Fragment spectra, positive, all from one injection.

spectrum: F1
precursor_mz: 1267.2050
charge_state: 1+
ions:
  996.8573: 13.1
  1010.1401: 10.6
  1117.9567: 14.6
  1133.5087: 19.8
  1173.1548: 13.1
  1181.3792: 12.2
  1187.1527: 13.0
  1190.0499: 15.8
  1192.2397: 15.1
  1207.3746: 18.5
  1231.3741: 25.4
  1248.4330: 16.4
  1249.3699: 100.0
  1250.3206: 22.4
Ion formula probably C86H156NO4+. Another ion of the same compound would help confirm this. Some main peaks are unassigned, so the spectrum may be mixed. Observed at 73.6 min.

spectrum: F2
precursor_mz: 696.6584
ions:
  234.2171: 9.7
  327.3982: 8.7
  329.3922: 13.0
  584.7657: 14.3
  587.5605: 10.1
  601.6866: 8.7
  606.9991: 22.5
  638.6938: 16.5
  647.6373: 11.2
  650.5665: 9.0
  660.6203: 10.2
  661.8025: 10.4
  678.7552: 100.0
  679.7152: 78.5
Reads as inorganic or metal-containing ion. Observed at 73.6 min.

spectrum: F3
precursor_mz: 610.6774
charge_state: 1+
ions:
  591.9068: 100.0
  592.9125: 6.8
Reads as inorganic or metal-containing ion. This scan alone may not settle the call. Observed at 73.7 min.

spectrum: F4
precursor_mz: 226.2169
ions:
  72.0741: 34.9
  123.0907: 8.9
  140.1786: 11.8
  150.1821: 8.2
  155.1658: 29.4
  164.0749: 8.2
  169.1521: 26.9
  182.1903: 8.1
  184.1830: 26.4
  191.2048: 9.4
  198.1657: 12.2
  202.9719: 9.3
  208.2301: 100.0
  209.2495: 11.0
Ion formula probably C14H28NO+. This scan alone may not settle the call. Some main peaks are unassigned, so the spectrum may be mixed. Observed at 73.8 min.

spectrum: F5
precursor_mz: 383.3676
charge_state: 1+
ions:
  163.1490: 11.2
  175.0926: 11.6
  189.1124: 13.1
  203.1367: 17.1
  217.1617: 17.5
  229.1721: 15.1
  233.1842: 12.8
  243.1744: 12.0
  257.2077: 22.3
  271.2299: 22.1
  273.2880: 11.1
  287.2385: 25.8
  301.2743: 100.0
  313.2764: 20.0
Composition C28H47+; not identified further. This scan alone may not settle the call. Some main peaks are unassigned, so the spectrum may be mixed. Observed at 73.8 min.

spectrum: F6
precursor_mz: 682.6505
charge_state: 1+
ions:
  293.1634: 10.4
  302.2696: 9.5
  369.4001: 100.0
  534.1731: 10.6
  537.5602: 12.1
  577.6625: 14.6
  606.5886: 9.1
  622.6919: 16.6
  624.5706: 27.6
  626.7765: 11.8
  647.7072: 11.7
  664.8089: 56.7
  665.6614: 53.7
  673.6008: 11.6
Ion formula probably C46H84NO2+. This scan alone may not settle the call. Observed at 73.9 min.

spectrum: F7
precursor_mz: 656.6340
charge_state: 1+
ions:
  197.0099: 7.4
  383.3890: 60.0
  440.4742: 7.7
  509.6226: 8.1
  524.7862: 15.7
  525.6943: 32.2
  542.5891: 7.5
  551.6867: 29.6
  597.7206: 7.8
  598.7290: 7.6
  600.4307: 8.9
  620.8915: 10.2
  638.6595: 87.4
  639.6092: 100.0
Ion formula probably C44H82NO2+. Observed at 73.9 min.

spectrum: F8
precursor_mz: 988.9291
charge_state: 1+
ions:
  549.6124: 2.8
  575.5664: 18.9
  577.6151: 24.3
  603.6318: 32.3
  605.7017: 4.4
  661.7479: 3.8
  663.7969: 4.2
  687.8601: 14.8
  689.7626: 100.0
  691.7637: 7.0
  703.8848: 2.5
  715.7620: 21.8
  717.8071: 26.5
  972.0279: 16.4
Ion formula probably C63H122NO6+. Observed at 73.9 min.

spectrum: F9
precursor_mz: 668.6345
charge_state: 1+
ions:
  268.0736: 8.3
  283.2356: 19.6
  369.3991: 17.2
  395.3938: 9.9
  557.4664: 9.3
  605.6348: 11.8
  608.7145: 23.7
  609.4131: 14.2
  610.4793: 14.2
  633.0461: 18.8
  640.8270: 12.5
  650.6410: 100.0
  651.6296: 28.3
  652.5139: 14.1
Ion formula probably C45H82NO2+. This scan alone may not settle the call. Some main peaks are unassigned, so the spectrum may be mixed. Observed at 73.9 min.

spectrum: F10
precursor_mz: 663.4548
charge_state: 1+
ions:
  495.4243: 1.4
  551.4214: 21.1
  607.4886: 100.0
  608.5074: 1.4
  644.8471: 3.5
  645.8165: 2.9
Composition C42H64O4P+; not identified further. This scan alone may not settle the call. Observed at 74.1 min.

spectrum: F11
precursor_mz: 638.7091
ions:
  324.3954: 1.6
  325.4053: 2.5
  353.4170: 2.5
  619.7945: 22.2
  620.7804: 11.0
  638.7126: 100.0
Reads as inorganic or metal-containing ion. Observed at 74.2 min.

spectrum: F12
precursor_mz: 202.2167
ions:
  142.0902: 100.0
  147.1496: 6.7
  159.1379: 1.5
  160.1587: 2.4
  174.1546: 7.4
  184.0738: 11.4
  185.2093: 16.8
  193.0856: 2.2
Ion formula probably C12H28NO+. Some main peaks are unassigned, so the spectrum may be mixed. Observed at 74.2 min.

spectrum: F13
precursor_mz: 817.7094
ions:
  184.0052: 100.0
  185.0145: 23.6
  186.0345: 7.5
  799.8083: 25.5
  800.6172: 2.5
Ion formula probably C47H96N2O6P+. What was isolated is the M+2 isotope of that ion. Observed at 74.3 min.

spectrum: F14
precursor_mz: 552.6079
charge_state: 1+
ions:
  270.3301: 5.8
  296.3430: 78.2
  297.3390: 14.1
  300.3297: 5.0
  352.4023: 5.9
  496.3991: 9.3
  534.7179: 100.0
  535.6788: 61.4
Ion formula probably C37H78NO+. This scan alone may not settle the call. Observed at 74.4 min.

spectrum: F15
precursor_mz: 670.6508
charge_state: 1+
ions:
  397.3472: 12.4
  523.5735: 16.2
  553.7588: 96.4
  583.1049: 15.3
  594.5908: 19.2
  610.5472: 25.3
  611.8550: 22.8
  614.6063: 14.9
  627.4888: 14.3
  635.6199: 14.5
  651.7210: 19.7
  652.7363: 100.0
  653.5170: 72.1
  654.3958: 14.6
Composition C45H84NO2+; not identified further. This scan alone may not settle the call. Some main peaks are unassigned, so the spectrum may be mixed. Observed at 74.4 min.

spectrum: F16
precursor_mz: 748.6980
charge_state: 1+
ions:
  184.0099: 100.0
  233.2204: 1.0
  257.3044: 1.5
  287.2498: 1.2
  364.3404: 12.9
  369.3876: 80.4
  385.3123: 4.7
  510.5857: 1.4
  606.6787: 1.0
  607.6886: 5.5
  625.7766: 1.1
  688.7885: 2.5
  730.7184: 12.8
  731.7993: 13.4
Ion formula probably C51H90NO2+. This scan alone may not settle the call. Some main peaks are unassigned, so the spectrum may be mixed. Observed at 74.4 min.

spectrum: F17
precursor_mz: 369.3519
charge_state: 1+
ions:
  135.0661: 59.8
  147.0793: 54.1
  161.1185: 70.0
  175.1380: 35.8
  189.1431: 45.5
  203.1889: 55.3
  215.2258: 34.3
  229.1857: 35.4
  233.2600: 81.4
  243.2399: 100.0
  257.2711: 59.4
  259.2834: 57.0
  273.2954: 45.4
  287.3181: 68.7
Composition C27H45+; not identified further. This scan alone may not settle the call. Some main peaks are unassigned, so the spectrum may be mixed. Observed at 74.5 min.

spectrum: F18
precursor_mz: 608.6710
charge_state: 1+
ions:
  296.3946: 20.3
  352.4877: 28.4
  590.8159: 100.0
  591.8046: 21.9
Ion formula probably C41H86NO+. This scan alone may not settle the call. Observed at 74.6 min.

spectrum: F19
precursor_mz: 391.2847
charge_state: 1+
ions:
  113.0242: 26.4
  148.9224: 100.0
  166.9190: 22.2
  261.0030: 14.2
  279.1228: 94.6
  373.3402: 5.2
Ion formula probably C24H39O4+. This scan alone may not settle the call. Some main peaks are unassigned, so the spectrum may be mixed. Observed at 74.6 min.

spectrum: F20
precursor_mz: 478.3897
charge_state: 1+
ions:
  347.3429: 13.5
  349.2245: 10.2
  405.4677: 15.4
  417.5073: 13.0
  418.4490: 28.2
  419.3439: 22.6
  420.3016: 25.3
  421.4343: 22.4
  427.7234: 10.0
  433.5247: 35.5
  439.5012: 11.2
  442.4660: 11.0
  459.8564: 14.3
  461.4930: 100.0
Ion formula probably C29H52NO4+. This scan alone may not settle the call. Some main peaks are unassigned, so the spectrum may be mixed. Observed at 74.6 min.

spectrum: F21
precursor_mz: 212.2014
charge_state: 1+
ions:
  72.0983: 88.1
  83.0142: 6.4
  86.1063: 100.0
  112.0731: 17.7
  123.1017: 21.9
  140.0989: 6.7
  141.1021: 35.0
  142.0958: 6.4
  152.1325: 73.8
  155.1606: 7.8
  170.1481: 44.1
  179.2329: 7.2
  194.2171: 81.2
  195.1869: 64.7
Ion formula probably C13H26NO+. Some main peaks are unassigned, so the spectrum may be mixed. Observed at 74.7 min.

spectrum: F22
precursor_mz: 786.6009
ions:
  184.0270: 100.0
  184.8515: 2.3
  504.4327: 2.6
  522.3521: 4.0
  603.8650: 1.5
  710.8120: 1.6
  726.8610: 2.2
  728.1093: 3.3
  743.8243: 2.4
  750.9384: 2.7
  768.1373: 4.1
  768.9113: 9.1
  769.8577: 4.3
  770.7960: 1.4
Ion formula probably C44H85NO8P+. Observed at 74.7 min.

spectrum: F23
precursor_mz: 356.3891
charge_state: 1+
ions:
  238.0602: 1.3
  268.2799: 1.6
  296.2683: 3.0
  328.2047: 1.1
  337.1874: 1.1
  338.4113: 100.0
Ion formula probably C23H50NO+. This scan alone may not settle the call. Some main peaks are unassigned, so the spectrum may be mixed. Observed at 74.8 min.

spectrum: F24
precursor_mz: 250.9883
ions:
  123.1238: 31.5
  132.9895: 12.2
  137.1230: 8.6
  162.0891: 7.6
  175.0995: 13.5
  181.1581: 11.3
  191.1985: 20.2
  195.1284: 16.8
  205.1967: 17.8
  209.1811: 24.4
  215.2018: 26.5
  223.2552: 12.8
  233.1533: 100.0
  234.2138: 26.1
Reads as inorganic or metal-containing ion. This scan alone may not settle the call. Observed at 74.9 min.

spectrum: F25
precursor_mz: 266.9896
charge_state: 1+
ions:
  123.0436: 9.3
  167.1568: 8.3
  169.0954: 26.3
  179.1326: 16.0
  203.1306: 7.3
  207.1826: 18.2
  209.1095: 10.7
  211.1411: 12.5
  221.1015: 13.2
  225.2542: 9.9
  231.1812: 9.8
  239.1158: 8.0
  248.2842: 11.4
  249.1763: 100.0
Reads as inorganic or metal-containing ion. This scan alone may not settle the call. Observed at 75.0 min.

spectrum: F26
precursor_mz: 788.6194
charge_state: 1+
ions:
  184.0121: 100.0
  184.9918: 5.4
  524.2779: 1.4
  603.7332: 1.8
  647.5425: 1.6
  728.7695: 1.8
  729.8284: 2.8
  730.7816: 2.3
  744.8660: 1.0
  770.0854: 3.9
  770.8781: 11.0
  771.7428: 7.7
Ion formula probably C44H87NO8P+. This scan alone may not settle the call. Observed at 75.0 min.

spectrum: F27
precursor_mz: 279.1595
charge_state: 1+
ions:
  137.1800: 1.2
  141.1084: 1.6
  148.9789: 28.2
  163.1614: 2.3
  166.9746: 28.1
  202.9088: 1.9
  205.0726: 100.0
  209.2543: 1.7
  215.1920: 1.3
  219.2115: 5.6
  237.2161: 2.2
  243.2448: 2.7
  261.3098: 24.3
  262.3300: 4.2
Composition C16H23O4+; not identified further. This scan alone may not settle the call. Some main peaks are unassigned, so the spectrum may be mixed. Observed at 75.1 min.

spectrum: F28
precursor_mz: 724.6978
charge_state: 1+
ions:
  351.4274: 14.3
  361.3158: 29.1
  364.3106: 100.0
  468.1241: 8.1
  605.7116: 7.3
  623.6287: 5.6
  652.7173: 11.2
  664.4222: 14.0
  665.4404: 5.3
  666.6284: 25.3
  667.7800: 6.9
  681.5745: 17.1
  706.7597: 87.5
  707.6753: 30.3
Composition C49H90NO2+; not identified further. This scan alone may not settle the call. Observed at 75.2 min.

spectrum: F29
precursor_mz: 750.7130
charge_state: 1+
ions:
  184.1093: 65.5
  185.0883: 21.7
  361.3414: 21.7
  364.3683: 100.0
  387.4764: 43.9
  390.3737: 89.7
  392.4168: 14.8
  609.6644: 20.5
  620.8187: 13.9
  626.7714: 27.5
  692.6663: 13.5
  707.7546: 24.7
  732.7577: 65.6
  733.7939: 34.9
Ion formula probably C51H92NO2+. This scan alone may not settle the call. Some main peaks are unassigned, so the spectrum may be mixed. Observed at 75.2 min.

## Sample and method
Organism: Homo sapiens
Mass spectrometer: LTQ Orbitrap Velos
Sample: method: lipidomics LC-MS/MS, positive mode, HSS T3, LTQ Orbitrap Velos; material: primary lung fibroblasts; treatment: mock infection (no virus); time: 48 h
Title: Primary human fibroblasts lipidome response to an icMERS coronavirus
